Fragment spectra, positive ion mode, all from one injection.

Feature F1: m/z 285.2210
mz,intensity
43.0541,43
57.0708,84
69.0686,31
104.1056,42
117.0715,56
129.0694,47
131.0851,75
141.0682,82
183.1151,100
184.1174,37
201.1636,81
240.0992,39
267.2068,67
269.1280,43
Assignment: Ion formula C20H29O+; adduct and structure open. Observed at 2400 s.

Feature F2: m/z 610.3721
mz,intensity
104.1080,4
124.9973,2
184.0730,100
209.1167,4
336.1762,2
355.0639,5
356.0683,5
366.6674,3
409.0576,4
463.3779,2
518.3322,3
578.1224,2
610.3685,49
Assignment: Likely formula C29H56NO10P ([M+H]+, ion C29H57NO10P+). Observed at 2402 s.
Peaks:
- 104.1080 = C5H14NO+
- 184.0730 = C5H15NO4P+
- 610.3685 = C29H57NO10P+ precursor

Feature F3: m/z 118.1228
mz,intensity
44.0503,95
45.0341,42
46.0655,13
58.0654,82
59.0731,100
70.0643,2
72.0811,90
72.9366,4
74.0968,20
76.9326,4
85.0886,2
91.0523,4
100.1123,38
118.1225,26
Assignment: Likely N,N-Diethylethanolamine, CCN(CC)CCO (C6H15NO, [M+H]+). Observed at 2404 s.
Structure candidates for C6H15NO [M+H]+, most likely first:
- N,N-Diethylethanolamine, CCN(CC)CCO (80%)
- other (20%)
Peaks:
- 44.0503 = C2H6N+ (C4H10O lost)
- 45.0341 = C2H5O+ (C4H11N lost)
- 46.0655 = C2H8N+ (C4H8O lost)
- 58.0654 = C3H8N+ (C3H8O lost)
- 72.0811 = C4H10N+ (C2H6O lost)
- 74.0968 = C4H12N+ (C2H4O lost)
- 100.1123 = C6H14N+ (H2O lost)
- 118.1225 = C6H16NO+ precursor

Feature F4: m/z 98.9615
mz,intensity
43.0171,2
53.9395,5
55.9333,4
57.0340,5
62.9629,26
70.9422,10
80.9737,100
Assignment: Reads as inorganic or metal-containing ion. Observed at 2409 s.

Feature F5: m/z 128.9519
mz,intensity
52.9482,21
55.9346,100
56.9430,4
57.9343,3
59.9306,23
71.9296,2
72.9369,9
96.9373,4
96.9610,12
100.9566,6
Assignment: Reads as inorganic or metal-containing ion. Observed at 2412 s.

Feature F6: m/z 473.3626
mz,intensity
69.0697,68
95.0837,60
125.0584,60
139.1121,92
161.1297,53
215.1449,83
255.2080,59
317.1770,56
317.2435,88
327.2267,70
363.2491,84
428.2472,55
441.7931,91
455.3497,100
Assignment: Neutral losses: H2O to 455.3497. By mass alone: 69.0697 C5H9+. Observed at 2413 s.

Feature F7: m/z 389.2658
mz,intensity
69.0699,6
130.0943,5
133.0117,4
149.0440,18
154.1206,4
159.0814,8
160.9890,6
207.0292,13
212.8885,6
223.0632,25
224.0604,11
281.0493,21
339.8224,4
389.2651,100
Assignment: By mass alone: 69.0699 C5H9+. Observed at 2413 s.

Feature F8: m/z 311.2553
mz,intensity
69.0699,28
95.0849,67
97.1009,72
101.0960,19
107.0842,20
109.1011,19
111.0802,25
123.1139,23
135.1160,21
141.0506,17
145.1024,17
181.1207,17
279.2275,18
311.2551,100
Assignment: Neutral losses: CH4O to 279.2275. By mass alone: 109.1011 C8H13+, 97.1009 C7H13+, 69.0699 C5H9+. Observed at 2415 s.

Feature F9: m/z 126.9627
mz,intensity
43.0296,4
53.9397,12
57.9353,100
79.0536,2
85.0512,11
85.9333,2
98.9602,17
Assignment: Reads as inorganic or metal-containing ion. Observed at 2416 s.

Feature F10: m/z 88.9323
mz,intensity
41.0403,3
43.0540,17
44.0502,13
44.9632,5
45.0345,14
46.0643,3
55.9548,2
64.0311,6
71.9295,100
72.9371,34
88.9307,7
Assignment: Reads as inorganic or metal-containing ion. Observed at 2427 s.

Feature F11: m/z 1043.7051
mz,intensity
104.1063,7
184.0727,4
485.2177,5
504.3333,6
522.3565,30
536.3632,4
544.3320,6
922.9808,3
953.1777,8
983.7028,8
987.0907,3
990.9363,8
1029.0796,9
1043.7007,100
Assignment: Ion formula C52H105N2O14P2+; adduct and structure open. A better scan would help confirm this. Observed at 2431 s.

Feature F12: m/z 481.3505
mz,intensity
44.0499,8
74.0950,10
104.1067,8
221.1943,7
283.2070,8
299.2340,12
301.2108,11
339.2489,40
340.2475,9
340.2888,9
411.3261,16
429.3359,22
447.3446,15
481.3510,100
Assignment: By mass alone: 104.1067 C5H14NO+, 74.0950 C4H12N+, 44.0499 C2H6N+. Observed at 2435 s.

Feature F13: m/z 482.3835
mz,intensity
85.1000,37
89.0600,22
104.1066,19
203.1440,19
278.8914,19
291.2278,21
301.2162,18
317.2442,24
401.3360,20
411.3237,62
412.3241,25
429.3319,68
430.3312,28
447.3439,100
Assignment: Best ion formula, uncertain: C28H52NO5+. This ion alone may not settle the call. Observed at 2437 s.
Peaks:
- 85.1000 = C6H13+
- 104.1066 = C5H14NO+
- 203.1440 = C14H19O+
- 411.3237 = C28H43O2+ (H9NO3 lost)
- 430.3312 = C27H44NO3+ (CH8O2 lost)
- 447.3439 = C28H47O4+ (H2O + NH3 lost)

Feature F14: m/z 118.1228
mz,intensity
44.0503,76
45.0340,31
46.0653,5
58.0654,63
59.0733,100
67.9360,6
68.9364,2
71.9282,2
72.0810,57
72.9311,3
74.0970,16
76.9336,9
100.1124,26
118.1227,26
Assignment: Likely N,N-Diethylethanolamine, CCN(CC)CCO (C6H15NO, [M+H]+). Observed at 2439 s.
Structure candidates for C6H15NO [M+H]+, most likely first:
- N,N-Diethylethanolamine, CCN(CC)CCO (80%)
- other (20%)
Peaks:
- 44.0503 = C2H6N+ (C4H10O lost)
- 45.0340 = C2H5O+ (C4H11N lost)
- 46.0653 = C2H8N+ (C4H8O lost)
- 58.0654 = C3H8N+ (C3H8O lost)
- 72.0810 = C4H10N+ (C2H6O lost)
- 74.0970 = C4H12N+ (C2H4O lost)
- 100.1124 = C6H14N+ (H2O lost)
- 118.1227 = C6H16NO+ precursor

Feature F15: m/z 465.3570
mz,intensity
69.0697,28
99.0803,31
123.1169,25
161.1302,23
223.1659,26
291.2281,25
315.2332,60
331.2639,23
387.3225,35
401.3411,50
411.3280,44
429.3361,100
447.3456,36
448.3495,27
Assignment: Likely formula C28H48O5 ([M+H]+, ion C28H49O5+). Observed at 2444 s.
Structure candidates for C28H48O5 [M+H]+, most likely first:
- CC(C)C(C)C(O)C(O)C(C)C1CCC2C3CC(=O)OC4CC(O)CCC4(C)C3CCC12C (9%)
- Castasterone, CC(C)C(C)C(O)C(O)C(C)C1CCC2C3CC(=O)C4CC(O)C(O)CC4(C)C3CCC12C (7%)
- 7-oxotyphasterol, CC(C)C(C)C(O)C(O)C(C)C1CCC2C3COC(=O)C4CC(O)CCC4(C)C3CCC12C (5%)
- other (79%)
Peaks:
- 69.0697 = C5H9+
- 99.0803 = C6H11O+
- 123.1169 = C9H15+
- 331.2639 = C22H35O2+
- 387.3225 = C26H43O2+ (C2H6O3 lost)
- 401.3411 = C27H45O2+ (CH2O2 + H2O lost)
- 411.3280 = C28H43O2+ (3 H2O lost)
- 429.3361 = C28H45O3+ (2 H2O lost)
- 447.3456 = C28H47O4+ (H2O lost)

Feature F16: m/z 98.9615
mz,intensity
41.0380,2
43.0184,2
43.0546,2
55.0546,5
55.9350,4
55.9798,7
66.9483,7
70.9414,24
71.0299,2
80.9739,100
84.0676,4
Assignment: Reads as inorganic or metal-containing ion. Observed at 2446 s.

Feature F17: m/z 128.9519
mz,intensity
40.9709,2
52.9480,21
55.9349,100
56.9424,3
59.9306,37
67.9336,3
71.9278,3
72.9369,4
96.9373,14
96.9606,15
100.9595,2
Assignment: Reads as inorganic or metal-containing ion. Observed at 2450 s.

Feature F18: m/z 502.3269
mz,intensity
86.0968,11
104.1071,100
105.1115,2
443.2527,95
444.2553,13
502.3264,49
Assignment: Likely formula C24H50NO6P ([M+Na]+, ion C24H50NNaO6P+). Class: Glycerophospholipids. Observed at 2450 s.
Peaks:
- 86.0968 = C5H12N+
- 104.1071 = C5H14NO+
- 443.2527 = C21H41NaO6P+ (C3H9N lost)
- 502.3264 = C24H50NNaO6P+ precursor

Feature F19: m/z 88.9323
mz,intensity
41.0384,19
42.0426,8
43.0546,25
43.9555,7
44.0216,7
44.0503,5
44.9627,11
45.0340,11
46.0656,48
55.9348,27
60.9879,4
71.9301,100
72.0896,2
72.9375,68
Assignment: Likely iron adduct ion: FeHO2+. Observed at 2453 s.

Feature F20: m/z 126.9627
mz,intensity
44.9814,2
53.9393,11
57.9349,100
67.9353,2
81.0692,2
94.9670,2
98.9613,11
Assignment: Reads as inorganic or metal-containing ion. Observed at 2454 s.

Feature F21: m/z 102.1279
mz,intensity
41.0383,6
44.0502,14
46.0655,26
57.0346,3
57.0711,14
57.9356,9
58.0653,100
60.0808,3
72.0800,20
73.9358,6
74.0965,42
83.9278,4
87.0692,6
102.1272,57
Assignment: [M+H]+ of C6H15N; a weak lead is Triethylamine, CCN(CC)CC or something close to it. Class: Organonitrogen compounds. Observed at 2454 s.
Structure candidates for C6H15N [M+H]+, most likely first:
- Triethylamine, CCN(CC)CC (47%)
- other (53%)
Peaks:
- 41.0383 = C3H5+ (C3H11N lost)
- 44.0502 = C2H6N+ (C4H10 lost)
- 46.0655 = C2H8N+ (C4H8 lost)
- 57.0711 = C4H9+ (C2H7N lost)
- 58.0653 = C3H8N+ (C3H8 lost)
- 72.0800 = C4H10N+ (C2H6 lost)
- 74.0965 = C4H12N+ (C2H4 lost)
- 102.1272 = C6H16N+ precursor

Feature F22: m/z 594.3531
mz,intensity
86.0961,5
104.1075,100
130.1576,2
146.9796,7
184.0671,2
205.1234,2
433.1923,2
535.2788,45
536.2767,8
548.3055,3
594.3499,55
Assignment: A weak lead: LPC 22:4, C30H54NO7P, [M+Na]+. Observed at 2460 s.
Peaks:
- 86.0961 = C5H12N+
- 104.1075 = C5H14NO+
- 535.2788 = C27H45NaO7P+ (C3H9N lost)
- 536.2767 = C26H44NNaO7P+ (C4H10 lost)
- 594.3499 = C30H54NNaO7P+ precursor

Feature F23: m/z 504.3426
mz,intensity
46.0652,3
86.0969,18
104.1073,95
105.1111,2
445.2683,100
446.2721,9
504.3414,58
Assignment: A weak lead: LPC O-16:0, C24H52NO6P, [M+Na]+. Observed at 2467 s.
Peaks:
- 86.0969 = C5H12N+
- 104.1073 = C5H14NO+
- 445.2683 = C21H43NaO6P+ (C3H9N lost)
- 504.3414 = C24H52NNaO6P+ precursor

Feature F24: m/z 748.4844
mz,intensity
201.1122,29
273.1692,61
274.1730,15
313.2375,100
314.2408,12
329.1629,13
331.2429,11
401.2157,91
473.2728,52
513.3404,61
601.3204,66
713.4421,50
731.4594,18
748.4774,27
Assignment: Neutral losses: NH3 to 731.4594. Observed at 2468 s.

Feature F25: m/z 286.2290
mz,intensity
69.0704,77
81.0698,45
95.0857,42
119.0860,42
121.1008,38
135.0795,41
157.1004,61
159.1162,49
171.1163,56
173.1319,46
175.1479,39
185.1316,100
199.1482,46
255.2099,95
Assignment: By mass alone: 121.1008 C9H13+, 119.0860 C9H11+, 95.0857 C7H11+, 81.0698 C6H9+, 69.0704 C5H9+. Observed at 2471 s.

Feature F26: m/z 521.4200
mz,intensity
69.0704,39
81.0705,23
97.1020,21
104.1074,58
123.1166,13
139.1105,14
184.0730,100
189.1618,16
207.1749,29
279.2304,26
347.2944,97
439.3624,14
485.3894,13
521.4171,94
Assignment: By mass alone: 123.1166 C9H15+, 104.1074 C5H14NO+, 97.1020 C7H13+, 81.0705 C6H9+, 69.0704 C5H9+. Observed at 2474 s.

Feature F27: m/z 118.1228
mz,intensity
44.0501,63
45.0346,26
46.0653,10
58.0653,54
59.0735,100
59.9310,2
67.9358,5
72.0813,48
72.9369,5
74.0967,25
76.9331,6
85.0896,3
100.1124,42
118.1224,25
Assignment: Likely N,N-Diethylethanolamine, CCN(CC)CCO (C6H15NO, [M+H]+). Observed at 2477 s.
Structure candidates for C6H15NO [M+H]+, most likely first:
- N,N-Diethylethanolamine, CCN(CC)CCO (80%)
- other (20%)
Peaks:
- 44.0501 = C2H6N+ (C4H10O lost)
- 45.0346 = C2H5O+ (C4H11N lost)
- 46.0653 = C2H8N+ (C4H8O lost)
- 58.0653 = C3H8N+ (C3H8O lost)
- 72.0813 = C4H10N+ (C2H6O lost)
- 74.0967 = C4H12N+ (C2H4O lost)
- 100.1124 = C6H14N+ (H2O lost)
- 118.1224 = C6H16NO+ precursor

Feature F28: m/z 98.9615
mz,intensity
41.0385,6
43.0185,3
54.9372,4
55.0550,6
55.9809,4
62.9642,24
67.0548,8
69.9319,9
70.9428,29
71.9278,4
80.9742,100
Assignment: Reads as inorganic or metal-containing ion. Observed at 2479 s.

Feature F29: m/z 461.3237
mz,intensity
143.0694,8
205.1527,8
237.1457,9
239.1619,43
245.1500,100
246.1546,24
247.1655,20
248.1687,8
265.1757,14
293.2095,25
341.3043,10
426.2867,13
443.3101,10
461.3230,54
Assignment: Neutral losses: H2O + NH3 to 426.2867. Observed at 2483 s.

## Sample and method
Source: Homo sapiens
Acquired on: 6545 Q-TOF LC/MS
Study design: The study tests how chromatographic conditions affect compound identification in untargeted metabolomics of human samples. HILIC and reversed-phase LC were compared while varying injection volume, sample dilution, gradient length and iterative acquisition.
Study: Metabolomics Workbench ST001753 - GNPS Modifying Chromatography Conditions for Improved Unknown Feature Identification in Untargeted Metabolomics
